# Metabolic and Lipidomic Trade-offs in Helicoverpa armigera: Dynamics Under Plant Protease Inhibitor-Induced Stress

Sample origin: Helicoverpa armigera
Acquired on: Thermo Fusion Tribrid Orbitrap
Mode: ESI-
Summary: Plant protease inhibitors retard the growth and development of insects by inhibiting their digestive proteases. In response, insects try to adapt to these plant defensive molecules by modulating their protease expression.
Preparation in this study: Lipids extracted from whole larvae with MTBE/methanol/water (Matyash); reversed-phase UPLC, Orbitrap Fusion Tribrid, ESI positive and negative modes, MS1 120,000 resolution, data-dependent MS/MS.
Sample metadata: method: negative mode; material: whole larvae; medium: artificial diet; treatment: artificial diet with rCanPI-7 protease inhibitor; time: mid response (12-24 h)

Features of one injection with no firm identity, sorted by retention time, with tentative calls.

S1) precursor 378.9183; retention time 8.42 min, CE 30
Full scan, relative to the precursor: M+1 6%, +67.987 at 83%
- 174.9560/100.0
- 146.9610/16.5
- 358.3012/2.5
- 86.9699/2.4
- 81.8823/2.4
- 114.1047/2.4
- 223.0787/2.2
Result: Likely inorganic or metal-containing ion. (p = 0.65)

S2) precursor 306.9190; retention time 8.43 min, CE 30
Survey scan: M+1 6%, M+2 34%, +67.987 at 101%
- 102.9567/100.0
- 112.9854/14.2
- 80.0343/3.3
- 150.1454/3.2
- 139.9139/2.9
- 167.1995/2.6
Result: Likely inorganic or metal-containing ion. (p = 0.65)

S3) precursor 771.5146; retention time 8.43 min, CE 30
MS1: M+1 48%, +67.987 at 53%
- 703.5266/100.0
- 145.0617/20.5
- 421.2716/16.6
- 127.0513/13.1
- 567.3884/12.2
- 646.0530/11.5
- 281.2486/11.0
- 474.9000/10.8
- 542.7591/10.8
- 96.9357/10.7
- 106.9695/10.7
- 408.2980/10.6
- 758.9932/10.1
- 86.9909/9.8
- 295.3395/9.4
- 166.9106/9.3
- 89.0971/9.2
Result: Unassigned.

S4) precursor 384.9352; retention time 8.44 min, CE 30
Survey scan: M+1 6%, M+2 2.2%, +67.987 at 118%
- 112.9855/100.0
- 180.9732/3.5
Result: Probably not a sample metabolite as such: salt cluster ion, C6O6F9Na2-. (p = 0.96)

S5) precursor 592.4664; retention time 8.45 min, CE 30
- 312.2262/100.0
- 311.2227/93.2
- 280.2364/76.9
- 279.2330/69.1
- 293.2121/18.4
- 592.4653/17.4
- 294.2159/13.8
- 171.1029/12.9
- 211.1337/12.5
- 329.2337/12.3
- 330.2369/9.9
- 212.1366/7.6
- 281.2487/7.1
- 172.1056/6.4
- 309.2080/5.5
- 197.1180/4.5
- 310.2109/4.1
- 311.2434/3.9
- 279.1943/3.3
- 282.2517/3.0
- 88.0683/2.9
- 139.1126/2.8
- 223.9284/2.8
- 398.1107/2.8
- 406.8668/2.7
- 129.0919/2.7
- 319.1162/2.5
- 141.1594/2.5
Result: The ion is C36H63O6-. What was isolated is the M+1 isotope of that ion. (p = 0.95)

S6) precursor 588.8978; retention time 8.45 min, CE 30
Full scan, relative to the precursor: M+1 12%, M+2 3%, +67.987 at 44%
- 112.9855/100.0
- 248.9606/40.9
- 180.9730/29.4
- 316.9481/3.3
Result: Likely inorganic or metal-containing ion. (p = 0.80)

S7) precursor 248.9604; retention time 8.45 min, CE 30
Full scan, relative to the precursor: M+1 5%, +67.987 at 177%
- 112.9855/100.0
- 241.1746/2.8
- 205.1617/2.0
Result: Likely inorganic or metal-containing ion. (p = 0.65)

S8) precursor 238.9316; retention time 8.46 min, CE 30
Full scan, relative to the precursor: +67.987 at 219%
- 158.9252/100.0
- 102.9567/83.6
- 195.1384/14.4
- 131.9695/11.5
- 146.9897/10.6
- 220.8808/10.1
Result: Likely inorganic or metal-containing ion. This scan alone may not settle the call. (p = 0.78)
